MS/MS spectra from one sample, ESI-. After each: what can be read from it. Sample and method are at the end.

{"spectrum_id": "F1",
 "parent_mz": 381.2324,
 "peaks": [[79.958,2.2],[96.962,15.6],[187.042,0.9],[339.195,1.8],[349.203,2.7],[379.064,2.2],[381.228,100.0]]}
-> The ion is C18H37O6S-. This scan alone may not settle the call. Retention time: 24 s.

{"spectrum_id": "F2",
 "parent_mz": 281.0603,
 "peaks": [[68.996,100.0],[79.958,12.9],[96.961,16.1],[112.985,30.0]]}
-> Likely multiply charged ion. This ion alone may not settle the call. Confidence 0.90. Retention time: 28 s.

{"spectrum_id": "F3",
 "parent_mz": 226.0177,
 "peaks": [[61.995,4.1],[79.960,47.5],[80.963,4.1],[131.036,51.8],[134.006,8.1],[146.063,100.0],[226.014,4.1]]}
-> Reads as calcium adduct ion (CaC11H8NO2-). Confidence 0.77. Retention time: 26 s.

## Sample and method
Organism: Homo sapiens
MS platform: ABI Sciex 6600 TripleTOF
Strain: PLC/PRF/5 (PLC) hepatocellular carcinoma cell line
Material: Cultured cells
Genotype: circLARP2 knockout
This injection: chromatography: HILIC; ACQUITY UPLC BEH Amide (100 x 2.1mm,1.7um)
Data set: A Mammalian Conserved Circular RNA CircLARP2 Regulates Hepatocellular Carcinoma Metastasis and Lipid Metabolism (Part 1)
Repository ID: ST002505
